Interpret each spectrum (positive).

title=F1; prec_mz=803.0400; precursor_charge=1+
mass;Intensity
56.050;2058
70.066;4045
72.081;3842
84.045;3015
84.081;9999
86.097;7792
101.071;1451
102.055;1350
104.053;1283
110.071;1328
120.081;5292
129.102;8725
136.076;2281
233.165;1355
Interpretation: By mass alone: 136.076 C8H10NO+, 129.102 C6H13N2O+, 120.081 C8H10N+, 110.071 C5H8N3+, 102.055 C4H8NO2+, 101.071 C4H9N2O+, 86.097 C5H12N+, 84.081 C5H10N+, 84.045 C4H6NO+, 72.081 C4H10N+, 70.066 C4H8N+, 56.050 C3H6N+. Eluted at 230 s.

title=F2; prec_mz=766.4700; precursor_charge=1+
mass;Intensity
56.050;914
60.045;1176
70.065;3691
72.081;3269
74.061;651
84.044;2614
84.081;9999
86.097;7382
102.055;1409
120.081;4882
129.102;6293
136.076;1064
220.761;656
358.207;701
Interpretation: By mass alone: 136.076 C8H10NO+, 129.102 C6H13N2O+, 120.081 C8H10N+, 102.055 C4H8NO2+, 86.097 C5H12N+, 84.081 C5H10N+, 84.044 C4H6NO+, 74.061 C3H8NO+, 72.081 C4H10N+, 70.065 C4H8N+, 60.045 C2H6NO+, 56.050 C3H6N+. Eluted at 233 s.

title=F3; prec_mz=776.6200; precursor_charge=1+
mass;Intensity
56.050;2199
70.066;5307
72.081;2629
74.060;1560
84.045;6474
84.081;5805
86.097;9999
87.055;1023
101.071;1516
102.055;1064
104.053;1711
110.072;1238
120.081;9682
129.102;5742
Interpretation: By mass alone: 129.102 C6H13N2O+, 120.081 C8H10N+, 102.055 C4H8NO2+, 101.071 C4H9N2O+, 87.055 C3H7N2O+, 86.097 C5H12N+, 84.081 C5H10N+, 84.045 C4H6NO+, 74.060 C3H8NO+, 72.081 C4H10N+, 70.066 C4H8N+, 56.050 C3H6N+. Eluted at 244 s.

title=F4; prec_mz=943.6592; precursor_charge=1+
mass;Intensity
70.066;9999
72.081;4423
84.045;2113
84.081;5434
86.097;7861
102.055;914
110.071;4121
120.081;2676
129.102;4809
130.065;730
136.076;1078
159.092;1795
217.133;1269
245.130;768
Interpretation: By mass alone: 159.092 C10H11N2+, 136.076 C8H10NO+, 130.065 C9H8N+, 129.102 C6H13N2O+, 120.081 C8H10N+, 110.071 C5H8N3+, 102.055 C4H8NO2+, 86.097 C5H12N+, 84.081 C5H10N+, 84.045 C4H6NO+, 72.081 C4H10N+, 70.066 C4H8N+. Eluted at 263 s.

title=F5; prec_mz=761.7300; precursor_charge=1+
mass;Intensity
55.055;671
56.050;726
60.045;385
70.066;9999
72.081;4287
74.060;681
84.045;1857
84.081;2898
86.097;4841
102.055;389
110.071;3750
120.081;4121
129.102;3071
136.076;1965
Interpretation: By mass alone: 136.076 C8H10NO+, 129.102 C6H13N2O+, 120.081 C8H10N+, 110.071 C5H8N3+, 86.097 C5H12N+, 84.081 C5H10N+, 84.045 C4H6NO+, 74.060 C3H8NO+, 72.081 C4H10N+, 70.066 C4H8N+, 56.050 C3H6N+, 55.055 C4H7+. Eluted at 264 s.

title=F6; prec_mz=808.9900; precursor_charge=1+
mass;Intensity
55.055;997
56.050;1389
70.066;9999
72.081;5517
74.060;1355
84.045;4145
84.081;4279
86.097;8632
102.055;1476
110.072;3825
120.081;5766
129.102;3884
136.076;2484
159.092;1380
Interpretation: By mass alone: 159.092 C10H11N2+, 136.076 C8H10NO+, 129.102 C6H13N2O+, 120.081 C8H10N+, 110.072 C5H8N3+, 102.055 C4H8NO2+, 86.097 C5H12N+, 84.081 C5H10N+, 84.045 C4H6NO+, 74.060 C3H8NO+, 72.081 C4H10N+, 70.066 C4H8N+, 56.050 C3H6N+, 55.055 C4H7+. Eluted at 268 s.

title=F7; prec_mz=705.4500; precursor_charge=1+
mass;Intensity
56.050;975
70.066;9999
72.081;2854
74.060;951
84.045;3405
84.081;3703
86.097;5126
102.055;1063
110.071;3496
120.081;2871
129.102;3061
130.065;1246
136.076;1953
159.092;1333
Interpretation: By mass alone: 159.092 C10H11N2+, 136.076 C8H10NO+, 130.065 C9H8N+, 129.102 C6H13N2O+, 120.081 C8H10N+, 110.071 C5H8N3+, 102.055 C4H8NO2+, 86.097 C5H12N+, 84.081 C5H10N+, 84.045 C4H6NO+, 74.060 C3H8NO+, 72.081 C4H10N+, 70.066 C4H8N+, 56.050 C3H6N+. Eluted at 268 s.

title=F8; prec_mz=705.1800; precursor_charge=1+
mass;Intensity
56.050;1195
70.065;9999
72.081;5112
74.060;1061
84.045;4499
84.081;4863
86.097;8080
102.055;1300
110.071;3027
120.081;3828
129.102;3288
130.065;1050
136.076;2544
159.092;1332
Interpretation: Ranked ion formulas (unconfirmed): C19H37N4O24+ (98% of fragment height). By mass alone: 159.092 C10H11N2+, 136.076 C8H10NO+, 130.065 C9H8N+, 129.102 C6H13N2O+, 120.081 C8H10N+, 110.071 C5H8N3+, 102.055 C4H8NO2+, 86.097 C5H12N+, 84.081 C5H10N+, 84.045 C4H6NO+, 74.060 C3H8NO+, 72.081 C4H10N+, 70.065 C4H8N+, 56.050 C3H6N+. Eluted at 276 s.

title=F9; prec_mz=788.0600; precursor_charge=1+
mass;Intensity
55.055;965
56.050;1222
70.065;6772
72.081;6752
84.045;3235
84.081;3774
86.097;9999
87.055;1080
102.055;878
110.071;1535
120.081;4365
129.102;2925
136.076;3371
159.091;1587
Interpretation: By mass alone: 159.091 C10H11N2+, 136.076 C8H10NO+, 129.102 C6H13N2O+, 120.081 C8H10N+, 110.071 C5H8N3+, 102.055 C4H8NO2+, 87.055 C3H7N2O+, 86.097 C5H12N+, 84.081 C5H10N+, 84.045 C4H6NO+, 72.081 C4H10N+, 70.065 C4H8N+, 56.050 C3H6N+, 55.055 C4H7+. Eluted at 281 s.

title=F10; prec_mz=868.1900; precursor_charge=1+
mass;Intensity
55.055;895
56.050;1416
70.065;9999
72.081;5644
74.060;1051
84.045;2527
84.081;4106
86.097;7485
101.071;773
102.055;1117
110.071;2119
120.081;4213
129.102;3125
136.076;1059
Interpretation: By mass alone: 136.076 C8H10NO+, 129.102 C6H13N2O+, 120.081 C8H10N+, 110.071 C5H8N3+, 102.055 C4H8NO2+, 101.071 C4H9N2O+, 86.097 C5H12N+, 84.081 C5H10N+, 84.045 C4H6NO+, 74.060 C3H8NO+, 72.081 C4H10N+, 70.065 C4H8N+, 56.050 C3H6N+, 55.055 C4H7+. Eluted at 297 s.

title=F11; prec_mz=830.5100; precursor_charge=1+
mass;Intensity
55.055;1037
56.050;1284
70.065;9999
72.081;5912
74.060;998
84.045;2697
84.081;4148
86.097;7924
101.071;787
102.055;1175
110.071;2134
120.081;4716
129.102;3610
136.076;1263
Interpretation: By mass alone: 136.076 C8H10NO+, 129.102 C6H13N2O+, 120.081 C8H10N+, 110.071 C5H8N3+, 102.055 C4H8NO2+, 101.071 C4H9N2O+, 86.097 C5H12N+, 84.081 C5H10N+, 84.045 C4H6NO+, 74.060 C3H8NO+, 72.081 C4H10N+, 70.065 C4H8N+, 56.050 C3H6N+, 55.055 C4H7+. Eluted at 298 s.

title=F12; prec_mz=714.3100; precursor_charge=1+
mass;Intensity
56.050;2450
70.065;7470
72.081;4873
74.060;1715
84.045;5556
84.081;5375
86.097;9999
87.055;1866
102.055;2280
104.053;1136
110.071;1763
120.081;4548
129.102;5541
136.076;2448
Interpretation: By mass alone: 136.076 C8H10NO+, 129.102 C6H13N2O+, 120.081 C8H10N+, 110.071 C5H8N3+, 102.055 C4H8NO2+, 87.055 C3H7N2O+, 86.097 C5H12N+, 84.081 C5H10N+, 84.045 C4H6NO+, 74.060 C3H8NO+, 72.081 C4H10N+, 70.065 C4H8N+, 56.050 C3H6N+. Eluted at 303 s.

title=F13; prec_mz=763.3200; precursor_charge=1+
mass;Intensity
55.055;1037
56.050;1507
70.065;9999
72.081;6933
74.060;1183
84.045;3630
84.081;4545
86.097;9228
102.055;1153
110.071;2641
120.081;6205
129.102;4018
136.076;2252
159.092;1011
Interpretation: By mass alone: 159.092 C10H11N2+, 136.076 C8H10NO+, 129.102 C6H13N2O+, 120.081 C8H10N+, 110.071 C5H8N3+, 102.055 C4H8NO2+, 86.097 C5H12N+, 84.081 C5H10N+, 84.045 C4H6NO+, 74.060 C3H8NO+, 72.081 C4H10N+, 70.065 C4H8N+, 56.050 C3H6N+, 55.055 C4H7+. Eluted at 305 s.

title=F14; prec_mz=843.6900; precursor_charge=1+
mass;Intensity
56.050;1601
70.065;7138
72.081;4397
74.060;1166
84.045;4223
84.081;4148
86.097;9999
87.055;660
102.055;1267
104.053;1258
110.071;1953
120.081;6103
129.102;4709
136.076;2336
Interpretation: By mass alone: 136.076 C8H10NO+, 120.081 C8H10N+, 110.071 C5H8N3+, 102.055 C4H8NO2+, 87.055 C3H7N2O+, 86.097 C5H12N+, 84.081 C5H10N+, 84.045 C4H6NO+, 74.060 C3H8NO+, 72.081 C4H10N+, 70.065 C4H8N+, 56.050 C3H6N+. Eluted at 315 s.

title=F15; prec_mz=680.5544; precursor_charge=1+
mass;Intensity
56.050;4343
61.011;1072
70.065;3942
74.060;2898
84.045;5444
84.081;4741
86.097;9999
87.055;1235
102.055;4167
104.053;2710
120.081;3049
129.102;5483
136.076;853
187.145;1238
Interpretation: By mass alone: 136.076 C8H10NO+, 120.081 C8H10N+, 102.055 C4H8NO2+, 87.055 C3H7N2O+, 86.097 C5H12N+, 84.081 C5H10N+, 84.045 C4H6NO+, 74.060 C3H8NO+, 70.065 C4H8N+, 56.050 C3H6N+. Eluted at 719 s.

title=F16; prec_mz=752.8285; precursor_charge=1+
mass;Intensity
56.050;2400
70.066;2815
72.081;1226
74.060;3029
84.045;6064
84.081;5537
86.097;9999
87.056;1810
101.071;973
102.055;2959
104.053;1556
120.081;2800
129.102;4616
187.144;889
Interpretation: By mass alone: 129.102 C6H13N2O+, 120.081 C8H10N+, 102.055 C4H8NO2+, 101.071 C4H9N2O+, 87.056 C3H7N2O+, 86.097 C5H12N+, 84.081 C5H10N+, 84.045 C4H6NO+, 74.060 C3H8NO+, 72.081 C4H10N+, 70.066 C4H8N+, 56.050 C3H6N+. Eluted at 720 s.

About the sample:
Species: Mus musculus
Acquired on: Q Exactive
Sample: method: reverse phase C18, positive ESI, Q Exactive; extract: methanol-water (1:1); material: liver
Data set: ABX 3D Mouse Plates 1-16
